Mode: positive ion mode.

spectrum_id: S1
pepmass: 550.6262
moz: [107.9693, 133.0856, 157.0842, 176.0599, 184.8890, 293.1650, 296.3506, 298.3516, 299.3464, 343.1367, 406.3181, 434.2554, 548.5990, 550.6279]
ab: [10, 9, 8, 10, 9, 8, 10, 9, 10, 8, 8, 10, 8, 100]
Tentative composition C38H80N+. This scan alone may not settle the call. RT 649 s.

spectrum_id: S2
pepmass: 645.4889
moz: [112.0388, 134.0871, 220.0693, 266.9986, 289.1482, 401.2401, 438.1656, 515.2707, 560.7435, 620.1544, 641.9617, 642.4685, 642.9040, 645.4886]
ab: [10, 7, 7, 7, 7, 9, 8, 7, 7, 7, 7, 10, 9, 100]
Tentative composition C34H70NaO9+. Another ion of the same compound would help confirm this. RT 603 s.

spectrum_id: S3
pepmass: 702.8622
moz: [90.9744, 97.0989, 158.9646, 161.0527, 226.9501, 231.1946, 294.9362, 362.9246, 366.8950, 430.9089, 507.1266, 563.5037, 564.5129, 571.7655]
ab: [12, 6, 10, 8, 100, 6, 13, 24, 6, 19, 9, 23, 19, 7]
Likely salt cluster ion: C7H14O21P2Na9+. This scan alone may not settle the call. RT 791 s.

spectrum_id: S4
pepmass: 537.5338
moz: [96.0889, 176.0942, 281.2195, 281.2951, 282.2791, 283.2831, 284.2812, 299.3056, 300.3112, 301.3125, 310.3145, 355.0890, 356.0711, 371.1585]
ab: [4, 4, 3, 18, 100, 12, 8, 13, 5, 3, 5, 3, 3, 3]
Tentatively N-[2-(hexadecanoylamino)ethyl]hexadecanamide, CCCCCCCCCCCCCCCC(=O)NCCNC(=O)CCCCCCCCCCCCCCC or a related isomer (C34H68N2O2, [M+H]+). Class: Fatty Acyls. RT 636 s.
Assigned peaks: 299.3056 = C18H39N2O+; 282.2791 = C18H36NO+; 281.2951 = C18H37N2+
Structure candidates for C34H68N2O2 [M+H]+, most likely first: 0.63 N-[2-(hexadecanoylamino)ethyl]hexadecanamide, CCCCCCCCCCCCCCCC(=O)NCCNC(=O)CCCCCCCCCCCCCCC; 0.37 not listed

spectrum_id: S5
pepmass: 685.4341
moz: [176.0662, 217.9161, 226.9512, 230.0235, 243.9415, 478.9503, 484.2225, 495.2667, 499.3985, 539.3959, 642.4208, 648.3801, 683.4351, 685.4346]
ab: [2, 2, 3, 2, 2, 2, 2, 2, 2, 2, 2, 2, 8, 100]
Ion formula C42H63NaO4P+; adduct and structure open. Another ion of the same compound would help confirm this. RT 786 s.

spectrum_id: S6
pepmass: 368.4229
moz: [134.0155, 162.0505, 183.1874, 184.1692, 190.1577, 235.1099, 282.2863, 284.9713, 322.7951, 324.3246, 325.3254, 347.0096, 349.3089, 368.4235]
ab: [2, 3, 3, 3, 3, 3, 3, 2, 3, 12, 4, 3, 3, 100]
Tentative composition C25H54N+. This scan alone may not settle the call. RT 789 s.

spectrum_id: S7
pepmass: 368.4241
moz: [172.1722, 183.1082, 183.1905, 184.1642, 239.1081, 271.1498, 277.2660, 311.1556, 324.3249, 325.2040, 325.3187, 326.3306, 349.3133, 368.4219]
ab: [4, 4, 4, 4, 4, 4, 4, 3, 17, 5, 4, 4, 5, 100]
Tentative composition C25H54N+. This scan alone may not settle the call. RT 632 s.

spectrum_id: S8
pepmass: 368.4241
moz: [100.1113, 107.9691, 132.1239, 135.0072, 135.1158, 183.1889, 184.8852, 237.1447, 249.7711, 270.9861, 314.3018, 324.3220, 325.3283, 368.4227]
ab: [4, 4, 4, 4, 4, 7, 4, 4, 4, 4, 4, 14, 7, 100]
Tentative composition C25H54N+. This scan alone may not settle the call. RT 664 s.

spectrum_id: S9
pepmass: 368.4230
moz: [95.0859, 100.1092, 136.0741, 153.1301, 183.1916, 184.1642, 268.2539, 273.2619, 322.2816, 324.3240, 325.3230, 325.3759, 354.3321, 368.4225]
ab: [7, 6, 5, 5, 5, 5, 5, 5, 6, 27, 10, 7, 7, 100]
Tentative composition C25H54N+. This scan alone may not settle the call. RT 571 s.

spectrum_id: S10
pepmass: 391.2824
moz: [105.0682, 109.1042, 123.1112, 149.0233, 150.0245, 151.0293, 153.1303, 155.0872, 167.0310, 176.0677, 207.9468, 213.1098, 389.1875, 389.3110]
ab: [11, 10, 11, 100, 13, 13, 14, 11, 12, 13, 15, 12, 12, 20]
Ion C24H39O4+, likely [M+H]+ of C24H38O4; structure open. Much of the strong signal is not assigned to this ion. RT 595 s.

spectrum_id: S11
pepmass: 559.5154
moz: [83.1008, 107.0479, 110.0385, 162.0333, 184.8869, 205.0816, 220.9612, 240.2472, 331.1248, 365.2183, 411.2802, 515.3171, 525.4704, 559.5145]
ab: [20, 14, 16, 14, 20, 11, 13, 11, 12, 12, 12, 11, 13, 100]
Tentative composition C34H68N2NaO2+. Another ion of the same compound would help confirm this. RT 668 s.

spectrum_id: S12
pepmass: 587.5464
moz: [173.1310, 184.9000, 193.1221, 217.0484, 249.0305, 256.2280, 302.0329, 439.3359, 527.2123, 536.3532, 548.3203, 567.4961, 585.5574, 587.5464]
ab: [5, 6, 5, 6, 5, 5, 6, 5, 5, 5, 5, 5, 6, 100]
Tentative composition C36H72N2NaO2+. Another ion of the same compound would help confirm this. RT 629 s.

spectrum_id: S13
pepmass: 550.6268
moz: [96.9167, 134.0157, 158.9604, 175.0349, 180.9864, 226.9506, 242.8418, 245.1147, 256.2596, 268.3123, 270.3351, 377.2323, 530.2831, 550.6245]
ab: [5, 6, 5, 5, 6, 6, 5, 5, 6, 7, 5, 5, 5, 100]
Tentative composition C38H80N+. RT 712 s.

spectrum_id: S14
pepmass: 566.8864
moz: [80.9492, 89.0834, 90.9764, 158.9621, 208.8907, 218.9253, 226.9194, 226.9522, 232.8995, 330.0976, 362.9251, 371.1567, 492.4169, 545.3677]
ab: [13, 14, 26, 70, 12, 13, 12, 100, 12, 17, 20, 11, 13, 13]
Reads as inorganic or metal-containing ion. This scan alone may not settle the call. RT 791 s.

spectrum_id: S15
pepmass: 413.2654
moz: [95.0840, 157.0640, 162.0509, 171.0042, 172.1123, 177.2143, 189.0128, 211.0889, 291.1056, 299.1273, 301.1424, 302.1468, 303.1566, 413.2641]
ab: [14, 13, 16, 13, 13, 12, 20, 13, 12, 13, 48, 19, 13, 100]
Ion C24H38NaO4+, likely [M+Na]+ of C24H38O4; structure open. RT 590 s.

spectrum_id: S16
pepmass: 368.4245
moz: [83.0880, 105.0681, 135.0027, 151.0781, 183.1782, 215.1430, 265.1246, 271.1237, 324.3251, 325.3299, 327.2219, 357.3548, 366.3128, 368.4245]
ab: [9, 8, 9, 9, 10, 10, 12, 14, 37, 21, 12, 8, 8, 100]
Tentative composition C25H54N+. This scan alone may not settle the call. RT 537 s.

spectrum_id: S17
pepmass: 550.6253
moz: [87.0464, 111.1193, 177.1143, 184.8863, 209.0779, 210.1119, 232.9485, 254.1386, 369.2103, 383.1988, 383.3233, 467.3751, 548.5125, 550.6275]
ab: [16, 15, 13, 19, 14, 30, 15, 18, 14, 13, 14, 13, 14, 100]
Tentative composition C38H80N+. This scan alone may not settle the call. Much of the strong signal is not assigned to this ion. RT 584 s.

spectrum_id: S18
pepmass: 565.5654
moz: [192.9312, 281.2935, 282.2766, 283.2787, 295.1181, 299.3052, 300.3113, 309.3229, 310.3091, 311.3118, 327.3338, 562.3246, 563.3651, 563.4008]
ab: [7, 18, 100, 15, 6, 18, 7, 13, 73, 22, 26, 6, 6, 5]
[M+H]+ of C36H72N2O2; probably N-[2-(hexadecanoylamino)ethyl]octadecanamide, CCCCCCCCCCCCCCCCCC(=O)NCCNC(=O)CCCCCCCCCCCCCCC or a near isomer. Class: Fatty Acyls. RT 632 s.
Assigned peaks: 327.3338 = C20H43N2O+; 310.3091 = C20H40NO+; 309.3229 = C20H41N2+; 299.3052 = C18H39N2O+; 282.2766 = C18H36NO+; 281.2935 = C18H37N2+
Structure candidates for C36H72N2O2 [M+H]+, most likely first: 0.74 N-[2-(hexadecanoylamino)ethyl]octadecanamide, CCCCCCCCCCCCCCCCCC(=O)NCCNC(=O)CCCCCCCCCCCCCCC; 0.26 not listed

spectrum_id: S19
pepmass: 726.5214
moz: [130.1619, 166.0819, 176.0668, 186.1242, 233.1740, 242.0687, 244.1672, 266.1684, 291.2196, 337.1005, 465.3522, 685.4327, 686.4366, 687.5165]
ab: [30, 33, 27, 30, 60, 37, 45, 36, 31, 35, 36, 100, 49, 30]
Not annotated. RT 566 s.

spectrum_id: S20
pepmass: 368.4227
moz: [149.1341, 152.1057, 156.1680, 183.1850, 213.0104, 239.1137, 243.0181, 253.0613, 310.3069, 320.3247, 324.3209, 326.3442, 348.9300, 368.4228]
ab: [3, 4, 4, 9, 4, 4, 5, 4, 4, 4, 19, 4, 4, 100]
Tentative composition C25H54N+. This scan alone may not settle the call. RT 757 s.

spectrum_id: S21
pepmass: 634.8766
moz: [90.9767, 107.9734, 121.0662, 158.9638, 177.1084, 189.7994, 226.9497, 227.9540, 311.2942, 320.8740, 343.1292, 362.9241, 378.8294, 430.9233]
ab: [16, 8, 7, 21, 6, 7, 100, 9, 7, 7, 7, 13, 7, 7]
Reads as inorganic or metal-containing ion. This scan alone may not settle the call. RT 792 s.

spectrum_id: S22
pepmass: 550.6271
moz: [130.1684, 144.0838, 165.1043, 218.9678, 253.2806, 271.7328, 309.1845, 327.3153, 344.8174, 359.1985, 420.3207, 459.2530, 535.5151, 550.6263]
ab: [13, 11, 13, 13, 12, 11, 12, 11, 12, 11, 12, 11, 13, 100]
Tentative composition C38H80N+. This scan alone may not settle the call. Much of the strong signal is not assigned to this ion. RT 613 s.

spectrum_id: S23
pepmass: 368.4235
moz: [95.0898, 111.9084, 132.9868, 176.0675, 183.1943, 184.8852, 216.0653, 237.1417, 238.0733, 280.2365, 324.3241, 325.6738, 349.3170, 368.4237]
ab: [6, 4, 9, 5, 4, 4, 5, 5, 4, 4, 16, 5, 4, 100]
Tentative composition C25H54N+. This scan alone may not settle the call. RT 725 s.

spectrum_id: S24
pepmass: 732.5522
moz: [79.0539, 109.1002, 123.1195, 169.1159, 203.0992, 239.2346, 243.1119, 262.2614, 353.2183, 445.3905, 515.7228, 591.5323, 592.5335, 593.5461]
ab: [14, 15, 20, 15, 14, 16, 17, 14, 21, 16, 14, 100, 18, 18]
Tentative composition C40H79NO8P+. Class: Glycerophospholipids. RT 518 s.
Assigned peaks: 593.5461 = C38H73O4+; 591.5323 = C38H71O4+; 243.1119 = C12H20O3P+; 239.2346 = C16H31O+; 109.1002 = C8H13+; 79.0539 = C6H7+

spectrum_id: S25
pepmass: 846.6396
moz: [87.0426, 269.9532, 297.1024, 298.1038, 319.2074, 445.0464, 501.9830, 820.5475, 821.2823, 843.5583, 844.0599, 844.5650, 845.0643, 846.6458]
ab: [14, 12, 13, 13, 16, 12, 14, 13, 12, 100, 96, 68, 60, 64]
Small ions: 87.0426 C4H7O2+. RT 666 s.

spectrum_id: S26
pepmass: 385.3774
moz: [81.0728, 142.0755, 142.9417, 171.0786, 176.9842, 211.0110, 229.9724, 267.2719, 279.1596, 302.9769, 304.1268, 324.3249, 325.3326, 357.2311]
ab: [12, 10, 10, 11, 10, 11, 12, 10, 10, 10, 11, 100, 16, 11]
Tentative composition C23H49N2O2+. This scan alone may not settle the call. RT 461 s.
Assigned peaks: 324.3249 = C21H42NO+ (C2H7NO lost)

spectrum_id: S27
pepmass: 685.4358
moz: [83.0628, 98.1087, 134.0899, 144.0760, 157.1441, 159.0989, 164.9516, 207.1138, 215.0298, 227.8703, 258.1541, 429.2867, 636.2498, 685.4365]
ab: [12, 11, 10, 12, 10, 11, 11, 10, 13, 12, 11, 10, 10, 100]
Tentative composition C42H63NaO4P+. Another ion of the same compound would help confirm this. RT 568 s.

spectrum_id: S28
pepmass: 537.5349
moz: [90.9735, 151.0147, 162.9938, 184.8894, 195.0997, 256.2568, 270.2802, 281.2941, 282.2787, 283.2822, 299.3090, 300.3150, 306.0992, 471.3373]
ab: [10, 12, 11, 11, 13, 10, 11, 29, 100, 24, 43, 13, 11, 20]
Tentative composition C34H69N2O2+. RT 669 s.

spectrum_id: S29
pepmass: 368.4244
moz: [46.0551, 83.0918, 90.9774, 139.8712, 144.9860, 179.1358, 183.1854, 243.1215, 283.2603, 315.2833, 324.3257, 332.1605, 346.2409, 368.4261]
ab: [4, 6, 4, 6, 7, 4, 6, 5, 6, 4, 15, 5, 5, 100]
Tentative composition C25H54N+. RT 695 s.

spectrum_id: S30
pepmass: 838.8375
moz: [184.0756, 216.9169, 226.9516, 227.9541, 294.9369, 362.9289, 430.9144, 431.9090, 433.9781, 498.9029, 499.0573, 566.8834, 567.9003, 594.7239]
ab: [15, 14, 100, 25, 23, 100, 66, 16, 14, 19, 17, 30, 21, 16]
Likely salt cluster ion: C9H8O17F12P2Na7+. This scan alone may not settle the call. RT 794 s.

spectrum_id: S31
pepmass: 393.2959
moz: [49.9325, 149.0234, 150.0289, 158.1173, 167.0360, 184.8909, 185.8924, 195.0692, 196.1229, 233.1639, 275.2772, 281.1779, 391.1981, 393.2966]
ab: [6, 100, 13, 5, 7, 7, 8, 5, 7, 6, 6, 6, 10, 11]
Ion formula C22H42NaO4+; adduct and structure open. This scan alone may not settle the call. RT 589 s.

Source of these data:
Mass spectrometer: maXis
Run details: run type: blank
Study: CF Strains Todd Hewitt Agar
Repository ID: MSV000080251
